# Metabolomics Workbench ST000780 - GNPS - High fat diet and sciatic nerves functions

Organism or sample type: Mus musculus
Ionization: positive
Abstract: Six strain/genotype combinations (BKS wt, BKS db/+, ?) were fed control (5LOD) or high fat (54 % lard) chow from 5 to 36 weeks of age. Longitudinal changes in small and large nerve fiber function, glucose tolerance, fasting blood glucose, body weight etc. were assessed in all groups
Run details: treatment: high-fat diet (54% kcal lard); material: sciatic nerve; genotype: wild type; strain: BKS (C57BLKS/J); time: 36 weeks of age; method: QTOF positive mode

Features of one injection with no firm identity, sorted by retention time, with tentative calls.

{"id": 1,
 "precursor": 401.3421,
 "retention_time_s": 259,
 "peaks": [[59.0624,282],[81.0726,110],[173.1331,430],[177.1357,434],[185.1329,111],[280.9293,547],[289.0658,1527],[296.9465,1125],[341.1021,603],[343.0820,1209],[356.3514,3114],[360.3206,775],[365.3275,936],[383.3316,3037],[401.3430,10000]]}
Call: Mass differences fit H2O to 383.3316. Low-mass fragments fit 173.1331 C13H17+.

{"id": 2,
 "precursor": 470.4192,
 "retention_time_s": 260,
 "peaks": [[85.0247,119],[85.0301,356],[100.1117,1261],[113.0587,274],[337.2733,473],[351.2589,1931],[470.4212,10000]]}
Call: Ion formula probably C28H56NO4+.

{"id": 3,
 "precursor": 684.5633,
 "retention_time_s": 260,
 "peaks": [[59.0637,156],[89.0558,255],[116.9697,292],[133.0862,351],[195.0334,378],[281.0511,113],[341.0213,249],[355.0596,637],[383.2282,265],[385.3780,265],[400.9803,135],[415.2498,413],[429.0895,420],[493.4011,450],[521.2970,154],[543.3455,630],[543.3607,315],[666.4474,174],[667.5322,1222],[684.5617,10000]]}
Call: Ion formula probably C36H78NO10+. This scan alone may not settle the call.

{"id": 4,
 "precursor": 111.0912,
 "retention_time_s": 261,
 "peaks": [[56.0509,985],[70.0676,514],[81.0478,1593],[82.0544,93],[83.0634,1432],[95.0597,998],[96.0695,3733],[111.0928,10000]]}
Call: Ion formula probably C6H11N2+. The call may need more than this one scan.

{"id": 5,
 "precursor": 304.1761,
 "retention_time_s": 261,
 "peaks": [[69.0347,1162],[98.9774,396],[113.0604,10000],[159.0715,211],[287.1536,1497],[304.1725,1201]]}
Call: Tentatively C=C(C)C(=O)OCCOCCOCCOC(=O)C(=C)C or a related isomer (C14H22O6, [M+NH4]+). Likely class: Carboxylic acids and derivatives. (p = 0.52).
Ranked candidates for C14H22O6 [M+NH4]+: C=C(C)C(=O)OCCOCCOCCOC(=O)C(=C)C, p=0.47 | other, p=0.53
Peaks: m/z 304.1725 precursor | m/z 113.0604 C6H9O2+

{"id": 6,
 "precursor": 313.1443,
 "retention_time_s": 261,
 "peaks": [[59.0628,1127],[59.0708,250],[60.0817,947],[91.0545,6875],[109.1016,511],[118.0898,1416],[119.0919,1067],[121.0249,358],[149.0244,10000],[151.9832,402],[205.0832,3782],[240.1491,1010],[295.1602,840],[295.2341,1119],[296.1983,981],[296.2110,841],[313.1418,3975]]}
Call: Low-mass fragments fit 109.1016 C8H13+, 91.0545 C7H7+, 60.0817 C3H10N+. Possible markers: 91.0545 (benzyl or tropylium).

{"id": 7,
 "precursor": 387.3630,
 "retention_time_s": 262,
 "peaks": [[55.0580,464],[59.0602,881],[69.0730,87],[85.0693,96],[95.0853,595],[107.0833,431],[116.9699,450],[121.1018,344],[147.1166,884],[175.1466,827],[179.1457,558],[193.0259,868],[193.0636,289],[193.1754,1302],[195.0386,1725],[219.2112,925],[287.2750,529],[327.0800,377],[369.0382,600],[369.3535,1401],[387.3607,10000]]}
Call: Ion formula probably C27H47O+. This scan alone may not settle the call.

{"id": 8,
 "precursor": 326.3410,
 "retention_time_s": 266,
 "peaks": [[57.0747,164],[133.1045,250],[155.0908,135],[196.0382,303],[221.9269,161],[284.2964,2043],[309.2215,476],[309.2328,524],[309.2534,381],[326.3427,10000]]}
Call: Ion formula probably C21H44NO+. (p = 0.86).
Ranked candidates for C21H43NO [M+H]+: N-propan-2-yloctadecanamide, CCCCCCCCCCCCCCCCCC(=O)NC(C)C, p=0.16 | 16-methyl-N-propan-2-ylheptadecanamide, CC(C)CCCCCCCCCCCCCCC(=O)NC(C)C, p=0.05 | other, p=0.79
Peaks: m/z 326.3427 precursor | m/z 284.2964 C18H38NO+ loss of C3H6

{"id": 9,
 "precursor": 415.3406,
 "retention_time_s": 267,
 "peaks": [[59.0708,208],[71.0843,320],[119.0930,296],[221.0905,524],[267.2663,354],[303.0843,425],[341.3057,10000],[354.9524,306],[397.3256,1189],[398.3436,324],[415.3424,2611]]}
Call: Ion formula probably C24H47O5+. This scan alone may not settle the call. (p = 0.78).
Ranked candidates for C24H48O6 [M+H-H2O]+: 3-(2,3-Dihydroxypropoxy)-2-hydroxypropyl stearate, CCCCCCCCCCCCCCCCCC(=O)OCC(O)COCC(O)CO, p=0.14 | CC(C)CCCCCCCCCCCCCCC(=O)OCC(O)COCC(O)CO, p=0.03 | other, p=0.83
Peaks: m/z 415.3424 precursor | m/z 341.3057 C21H41O3+ loss of C3H6O2

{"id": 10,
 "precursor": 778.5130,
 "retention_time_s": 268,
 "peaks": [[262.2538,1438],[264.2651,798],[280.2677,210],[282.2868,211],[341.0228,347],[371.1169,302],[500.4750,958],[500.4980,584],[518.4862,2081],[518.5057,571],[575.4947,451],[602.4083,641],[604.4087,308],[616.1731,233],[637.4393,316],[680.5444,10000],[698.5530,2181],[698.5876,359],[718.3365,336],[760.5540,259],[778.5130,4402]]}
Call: Tentatively the lipid SHexCer 34:2;O2 (C40H75NO11S, [M+H]+). (p = 0.58).
Peaks: m/z 778.5130 precursor | m/z 698.5530 C40H76NO8+ loss of SO3 | m/z 680.5444 C40H74NO7+ loss of H2O4S | m/z 602.4083 C32H60NO7S+ | m/z 262.2538 C18H32N+

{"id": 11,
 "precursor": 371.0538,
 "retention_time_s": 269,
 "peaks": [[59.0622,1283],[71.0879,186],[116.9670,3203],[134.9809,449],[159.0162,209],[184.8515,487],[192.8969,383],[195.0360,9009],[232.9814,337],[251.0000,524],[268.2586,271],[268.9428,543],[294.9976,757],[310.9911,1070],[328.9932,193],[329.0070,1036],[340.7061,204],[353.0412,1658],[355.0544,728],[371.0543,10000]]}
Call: Reads as metal adduct ion. (p = 0.78)

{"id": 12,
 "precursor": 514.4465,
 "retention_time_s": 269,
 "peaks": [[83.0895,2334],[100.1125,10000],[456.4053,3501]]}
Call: Ion formula probably C30H60NO5+. This scan alone may not settle the call. (p = 0.70).
Peaks: m/z 456.4053 C27H54NO4+ loss of C3H6O | m/z 100.1125 C6H14N+

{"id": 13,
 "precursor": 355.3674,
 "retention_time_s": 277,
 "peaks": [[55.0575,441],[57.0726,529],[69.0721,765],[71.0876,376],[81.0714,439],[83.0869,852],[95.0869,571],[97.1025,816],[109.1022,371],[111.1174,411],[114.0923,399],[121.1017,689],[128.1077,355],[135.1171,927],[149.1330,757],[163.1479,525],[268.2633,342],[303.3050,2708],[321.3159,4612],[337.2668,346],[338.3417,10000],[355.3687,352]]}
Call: Ion formula probably C22H47N2O+. (p = 0.81).
Peaks: m/z 355.3687 precursor | m/z 338.3417 C22H44NO+ loss of NH3 | m/z 163.1479 C12H19+ | m/z 149.1330 C11H17+ | m/z 135.1171 C10H15+ | m/z 121.1017 C9H13+ | m/z 111.1174 C8H15+

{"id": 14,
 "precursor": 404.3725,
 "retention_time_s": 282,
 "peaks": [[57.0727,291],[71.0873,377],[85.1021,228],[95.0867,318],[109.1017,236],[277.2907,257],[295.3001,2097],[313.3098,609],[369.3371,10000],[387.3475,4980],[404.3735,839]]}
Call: Tentatively the lipid MG 20:0 (C23H46O4, [M+NH4]+). (p = 0.52).
Peaks: m/z 404.3735 precursor | m/z 387.3475 C23H47O4+ loss of NH3 | m/z 369.3371 C23H45O3+ loss of H2O + NH3 | m/z 313.3098 C20H41O2+ loss of C3H9NO2 | m/z 295.3001 C20H39O+

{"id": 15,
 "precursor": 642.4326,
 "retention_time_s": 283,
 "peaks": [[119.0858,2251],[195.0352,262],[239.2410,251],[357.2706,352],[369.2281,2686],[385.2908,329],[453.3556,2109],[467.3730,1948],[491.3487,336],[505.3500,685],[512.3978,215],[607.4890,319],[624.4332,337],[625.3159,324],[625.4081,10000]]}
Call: Mass differences fit NH3 to 625.4081. Low-mass fragments fit 119.0858 C9H11+.
